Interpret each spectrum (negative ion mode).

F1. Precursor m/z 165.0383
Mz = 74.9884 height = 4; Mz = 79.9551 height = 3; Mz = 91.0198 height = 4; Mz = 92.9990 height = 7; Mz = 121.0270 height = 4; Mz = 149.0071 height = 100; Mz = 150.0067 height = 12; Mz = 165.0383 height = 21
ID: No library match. Ranked ion formulas (unconfirmed): C9H9OS- (score 0.42, explains 50%). RT 20.5 min. Energy setting: 35.

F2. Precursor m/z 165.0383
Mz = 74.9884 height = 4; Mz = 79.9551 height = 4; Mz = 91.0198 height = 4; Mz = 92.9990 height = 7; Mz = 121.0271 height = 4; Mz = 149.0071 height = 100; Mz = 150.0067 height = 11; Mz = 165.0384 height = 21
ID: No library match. Ranked ion formulas (unconfirmed): C9H9OS- (score 0.57, explains 51%). The first would be C9H10OS as [M-H]-. RT 20.6 min. Energy setting: 35.

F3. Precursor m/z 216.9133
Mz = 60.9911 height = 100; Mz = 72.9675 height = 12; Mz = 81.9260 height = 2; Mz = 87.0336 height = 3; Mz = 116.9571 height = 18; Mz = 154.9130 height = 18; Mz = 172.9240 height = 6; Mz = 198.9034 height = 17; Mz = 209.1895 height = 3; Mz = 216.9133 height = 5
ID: Reads as inorganic or metal-containing ion. RT 20.7 min. Energy setting: 35.

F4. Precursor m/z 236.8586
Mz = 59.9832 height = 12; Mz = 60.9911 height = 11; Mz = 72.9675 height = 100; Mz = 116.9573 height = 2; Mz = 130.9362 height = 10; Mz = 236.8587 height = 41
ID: Reads as inorganic or metal-containing ion. RT 20.7 min. Energy setting: 35.

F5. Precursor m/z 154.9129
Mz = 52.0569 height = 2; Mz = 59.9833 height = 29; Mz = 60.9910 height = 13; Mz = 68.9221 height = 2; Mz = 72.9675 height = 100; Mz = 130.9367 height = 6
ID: Reads as inorganic or metal-containing ion. RT 20.7 min. Energy setting: 35.

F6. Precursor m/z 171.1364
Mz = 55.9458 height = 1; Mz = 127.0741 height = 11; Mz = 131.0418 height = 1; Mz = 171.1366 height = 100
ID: Tentative composition C6H15N6-. RT 20.8 min. Energy setting: 35.
Chance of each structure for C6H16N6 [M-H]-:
1,4-diguanidinobutane, NC(N)=NCCCCN=C(N)N, p=0.30
other, p=0.70

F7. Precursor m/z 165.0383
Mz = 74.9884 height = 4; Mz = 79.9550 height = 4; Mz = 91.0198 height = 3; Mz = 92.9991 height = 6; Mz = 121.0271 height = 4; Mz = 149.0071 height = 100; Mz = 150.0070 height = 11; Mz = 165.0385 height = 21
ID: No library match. Ranked ion formulas (unconfirmed): C9H9OS- (score 0.42, explains 50%). RT 20.8 min. Energy setting: 35.

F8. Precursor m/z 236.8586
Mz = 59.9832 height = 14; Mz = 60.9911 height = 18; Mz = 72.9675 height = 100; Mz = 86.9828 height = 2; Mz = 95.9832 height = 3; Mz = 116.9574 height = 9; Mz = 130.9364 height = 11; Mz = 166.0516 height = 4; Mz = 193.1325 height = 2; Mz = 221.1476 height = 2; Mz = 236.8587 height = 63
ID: Reads as inorganic or metal-containing ion. RT 20.9 min. Energy setting: 35.

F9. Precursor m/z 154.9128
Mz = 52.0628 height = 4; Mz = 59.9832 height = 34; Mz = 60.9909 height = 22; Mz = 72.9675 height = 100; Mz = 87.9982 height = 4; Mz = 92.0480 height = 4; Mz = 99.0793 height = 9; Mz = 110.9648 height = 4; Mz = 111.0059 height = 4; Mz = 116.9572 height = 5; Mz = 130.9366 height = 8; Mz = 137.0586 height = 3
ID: Reads as inorganic or metal-containing ion. RT 20.9 min. Energy setting: 35.

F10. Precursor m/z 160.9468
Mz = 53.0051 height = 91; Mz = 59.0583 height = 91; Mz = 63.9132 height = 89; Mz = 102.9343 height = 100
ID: Tentative composition C5H2ClO2S-. Much of the strong signal is not assigned to this ion. RT 21.9 min. Energy setting: 35.

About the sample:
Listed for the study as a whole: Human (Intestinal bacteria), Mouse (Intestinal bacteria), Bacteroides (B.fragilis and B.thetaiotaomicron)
Acquired on: Thermo Q-Exactive HF
Time: 24 h
Material: microbial cells
Method: HILIC-HRMS
Treatment: 13C-labelled inulin tracer
Study: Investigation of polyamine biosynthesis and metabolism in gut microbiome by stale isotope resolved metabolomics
